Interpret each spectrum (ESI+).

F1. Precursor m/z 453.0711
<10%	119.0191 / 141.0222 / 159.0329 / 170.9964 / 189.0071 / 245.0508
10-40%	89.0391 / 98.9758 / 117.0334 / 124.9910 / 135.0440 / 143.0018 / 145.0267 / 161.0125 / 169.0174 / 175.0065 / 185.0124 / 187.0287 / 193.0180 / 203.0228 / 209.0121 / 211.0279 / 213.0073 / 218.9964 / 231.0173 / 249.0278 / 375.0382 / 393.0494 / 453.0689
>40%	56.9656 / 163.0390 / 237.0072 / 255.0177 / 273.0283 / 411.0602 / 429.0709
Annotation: Probably not a sample metabolite as such: calcium adduct ion, CaC18H21O11+. CE 27.5.

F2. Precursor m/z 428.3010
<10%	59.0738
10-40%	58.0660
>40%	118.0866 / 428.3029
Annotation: Tentative composition C23H42NO6+. CE 27.5.

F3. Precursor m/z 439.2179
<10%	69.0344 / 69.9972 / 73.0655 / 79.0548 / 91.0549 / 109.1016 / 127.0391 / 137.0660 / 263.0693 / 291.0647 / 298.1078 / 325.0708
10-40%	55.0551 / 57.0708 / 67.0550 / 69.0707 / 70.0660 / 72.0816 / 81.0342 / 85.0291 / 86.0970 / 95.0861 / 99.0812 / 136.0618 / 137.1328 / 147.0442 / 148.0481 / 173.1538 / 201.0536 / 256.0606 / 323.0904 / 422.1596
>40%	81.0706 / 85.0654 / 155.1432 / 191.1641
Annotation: Fragments with one fitting formula: 173.1538 C10H21O2+, 155.1432 C10H19O+, 137.1328 C10H17+, 136.0618 C5H6N5+, 95.0861 C7H11+, 86.0970 C5H12N+, 85.0654 C5H9O+, 85.0291 C4H5O2+. CE 27.5.

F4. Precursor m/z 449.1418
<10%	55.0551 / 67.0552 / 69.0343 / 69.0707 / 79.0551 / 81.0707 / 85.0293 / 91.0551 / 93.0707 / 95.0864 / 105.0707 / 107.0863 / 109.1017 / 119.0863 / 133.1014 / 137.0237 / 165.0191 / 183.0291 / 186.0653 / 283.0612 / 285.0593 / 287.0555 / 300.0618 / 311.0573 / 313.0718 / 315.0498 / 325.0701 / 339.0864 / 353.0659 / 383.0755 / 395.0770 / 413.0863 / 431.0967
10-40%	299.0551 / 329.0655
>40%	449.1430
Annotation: Tentative composition C20H26NaO10+. CE 27.5.

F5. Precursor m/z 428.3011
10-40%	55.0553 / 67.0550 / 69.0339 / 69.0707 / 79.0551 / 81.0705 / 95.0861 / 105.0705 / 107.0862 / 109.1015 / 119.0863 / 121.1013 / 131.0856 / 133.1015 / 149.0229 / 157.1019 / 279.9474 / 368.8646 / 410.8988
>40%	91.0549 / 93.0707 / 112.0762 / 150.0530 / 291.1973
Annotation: Tentative composition C23H42NO6+. CE 27.5.

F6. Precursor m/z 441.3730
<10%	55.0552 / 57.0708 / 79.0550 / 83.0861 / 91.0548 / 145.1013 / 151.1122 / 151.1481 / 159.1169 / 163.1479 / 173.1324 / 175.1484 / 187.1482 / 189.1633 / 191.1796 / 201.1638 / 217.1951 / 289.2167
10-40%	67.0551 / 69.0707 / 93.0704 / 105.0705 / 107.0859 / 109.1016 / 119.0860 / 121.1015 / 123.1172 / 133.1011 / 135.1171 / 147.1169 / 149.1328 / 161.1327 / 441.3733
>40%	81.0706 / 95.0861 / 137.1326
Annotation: C30H49O2+; most likely C30H48O2 as [M+H]+. No structure assigned. Class: Prenol lipids. CE 27.5.
Ranked candidates for C30H48O2 [M+H]+: 0.08 allobetulone, CC1(C)CCC23CCC4(C)C(CCC5C6(C)CCC(=O)C(C)(C)C6CCC54C)C2C1OC3; 0.06 Canophyllal, CC1C(=O)CCC2C1(C)CCC1C2(C)CCC2(C)C3CC(C)(C)CCC3(C=O)CCC12C; 0.86 none of these

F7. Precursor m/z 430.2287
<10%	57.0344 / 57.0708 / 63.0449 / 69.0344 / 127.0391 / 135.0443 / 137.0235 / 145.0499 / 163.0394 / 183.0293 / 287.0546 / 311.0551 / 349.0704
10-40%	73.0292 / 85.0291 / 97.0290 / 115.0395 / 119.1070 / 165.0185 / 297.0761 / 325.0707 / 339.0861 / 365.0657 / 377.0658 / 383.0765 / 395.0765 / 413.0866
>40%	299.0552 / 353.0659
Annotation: Fragments with one fitting formula: 119.1070 C6H15O2+, 115.0395 C5H7O3+, 97.0290 C5H5O2+. CE 27.5.

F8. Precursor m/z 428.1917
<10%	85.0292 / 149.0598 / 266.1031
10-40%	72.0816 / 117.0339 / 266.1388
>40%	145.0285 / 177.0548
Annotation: Neutral losses: C6H10O5 to 266.1388. C20H30NO9+; most likely C20H29NO9 as [M+H]+. No structure assigned. CE 27.5.

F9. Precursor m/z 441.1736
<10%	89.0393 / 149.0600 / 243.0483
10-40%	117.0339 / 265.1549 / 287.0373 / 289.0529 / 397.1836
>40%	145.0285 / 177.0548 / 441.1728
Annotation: Neutral losses: CO2 to 397.1836. CE 27.5.

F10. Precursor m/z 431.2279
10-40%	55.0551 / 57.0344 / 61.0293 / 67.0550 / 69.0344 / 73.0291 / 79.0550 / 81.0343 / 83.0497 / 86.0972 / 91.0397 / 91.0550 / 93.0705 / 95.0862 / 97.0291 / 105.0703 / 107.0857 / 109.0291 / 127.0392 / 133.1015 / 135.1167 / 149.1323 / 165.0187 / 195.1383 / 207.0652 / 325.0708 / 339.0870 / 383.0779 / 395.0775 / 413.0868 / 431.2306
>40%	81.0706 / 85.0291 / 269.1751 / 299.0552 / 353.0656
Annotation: Neutral losses: C6H10O5 to 269.1751. Fragments with one fitting formula: 149.1323 C11H17+, 133.1015 C10H13+, 127.0392 C6H7O3+, 107.0857 C8H11+, 105.0703 C8H9+, 97.0291 C5H5O2+, 93.0705 C7H9+, 83.0497 C5H7O+. CE 27.5.

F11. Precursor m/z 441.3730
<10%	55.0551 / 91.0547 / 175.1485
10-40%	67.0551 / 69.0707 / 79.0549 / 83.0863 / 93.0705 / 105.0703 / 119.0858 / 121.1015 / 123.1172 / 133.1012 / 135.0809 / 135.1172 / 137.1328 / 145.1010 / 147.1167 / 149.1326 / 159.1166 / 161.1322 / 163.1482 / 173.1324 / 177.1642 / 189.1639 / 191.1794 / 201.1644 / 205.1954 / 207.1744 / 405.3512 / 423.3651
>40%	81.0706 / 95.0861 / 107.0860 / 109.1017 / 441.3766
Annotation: Neutral losses: 2 H2O to 405.3512. Fragments with one fitting formula: 135.1172 C10H15+, 133.1012 C10H13+, 123.1172 C9H15+, 121.1015 C9H13+, 119.0858 C9H11+, 109.1017 C8H13+, 107.0860 C8H11+, 95.0861 C7H11+. CE 27.5.

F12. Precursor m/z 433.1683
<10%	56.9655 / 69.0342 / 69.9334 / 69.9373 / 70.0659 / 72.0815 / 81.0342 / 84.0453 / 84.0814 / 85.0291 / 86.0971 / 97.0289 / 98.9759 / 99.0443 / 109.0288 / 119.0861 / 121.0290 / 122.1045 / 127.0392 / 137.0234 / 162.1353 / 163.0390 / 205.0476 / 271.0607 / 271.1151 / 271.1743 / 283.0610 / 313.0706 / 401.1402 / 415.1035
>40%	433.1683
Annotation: Neutral losses: C6H10O5 to 271.1151. Fragments with one fitting formula: 127.0392 C6H7O3+, 119.0861 C9H11+, 109.0288 C6H5O2+, 99.0443 C5H7O2+, 97.0289 C5H5O2+, 86.0971 C5H12N+, 84.0814 C5H10N+. CE 27.5.

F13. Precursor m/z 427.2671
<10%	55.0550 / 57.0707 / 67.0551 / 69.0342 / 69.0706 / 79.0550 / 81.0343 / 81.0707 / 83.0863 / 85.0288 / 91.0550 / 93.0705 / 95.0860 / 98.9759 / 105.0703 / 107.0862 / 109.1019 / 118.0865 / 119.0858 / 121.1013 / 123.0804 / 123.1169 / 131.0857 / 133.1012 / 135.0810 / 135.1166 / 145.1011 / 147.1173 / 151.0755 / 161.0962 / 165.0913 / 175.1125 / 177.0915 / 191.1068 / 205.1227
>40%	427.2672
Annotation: Fragments with one fitting formula: 165.0913 C10H13O2+, 151.0755 C9H11O2+, 121.1013 C9H13+, 118.0865 C5H12NO2+, 107.0862 C8H11+, 105.0703 C8H9+, 95.0860 C7H11+, 93.0705 C7H9+. CE 27.5.

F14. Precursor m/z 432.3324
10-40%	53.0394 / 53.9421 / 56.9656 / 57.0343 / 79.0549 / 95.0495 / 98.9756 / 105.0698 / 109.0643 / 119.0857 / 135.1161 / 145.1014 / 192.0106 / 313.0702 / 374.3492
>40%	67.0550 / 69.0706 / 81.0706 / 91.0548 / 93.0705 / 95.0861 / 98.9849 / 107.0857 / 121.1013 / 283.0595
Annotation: Fragments with one fitting formula: 121.1013 C9H13+, 119.0857 C9H11+, 107.0857 C8H11+, 105.0698 C8H9+, 95.0861 C7H11+, 95.0495 C6H7O+, 93.0705 C7H9+, 91.0548 C7H7+. CE 27.5.

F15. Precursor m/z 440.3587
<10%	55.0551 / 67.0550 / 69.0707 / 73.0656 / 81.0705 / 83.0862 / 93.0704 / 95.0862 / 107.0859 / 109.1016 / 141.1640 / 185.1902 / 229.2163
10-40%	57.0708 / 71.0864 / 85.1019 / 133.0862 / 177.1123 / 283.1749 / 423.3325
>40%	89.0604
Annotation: Neutral losses: NH3 to 423.3325. Tentatively CCCCCCCCCCOCCOCCOCCOCCOCCOCCO or a related isomer (C22H46O7, [M+NH4]+). Class: Organooxygen compounds. CE 27.5.
Ranked candidates for C22H46O7 [M+NH4]+: 0.62 CCCCCCCCCCOCCOCCOCCOCCOCCOCCO; 0.06 CC(C)CCCCCCCOCCOCCOCCOCCOCCOCCO; 0.32 none of these

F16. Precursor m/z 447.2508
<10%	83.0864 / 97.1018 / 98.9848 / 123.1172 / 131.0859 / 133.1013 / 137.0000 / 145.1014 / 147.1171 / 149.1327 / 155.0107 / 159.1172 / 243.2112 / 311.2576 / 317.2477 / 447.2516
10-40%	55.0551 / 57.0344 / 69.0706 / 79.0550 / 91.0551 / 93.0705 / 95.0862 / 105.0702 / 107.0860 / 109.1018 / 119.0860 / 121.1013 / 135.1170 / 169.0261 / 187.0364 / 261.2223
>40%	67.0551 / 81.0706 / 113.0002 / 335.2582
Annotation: Tentative composition C22H40O7P+. CE 27.5.
Ranked candidates for C22H39O7P [M+H]+: 0.17 CCC=CCC=CCC=CCCCCCCCC(=O)OCC(O)COP(=O)(O)OC (in silico); 0.83 none of these

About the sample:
Organism listed for the study: Phyllostachys edulis
Acquired on: Q Exactive
Data set: Reference metabolome of Phyllostachys edulis, several tissues, redundant spectra removed
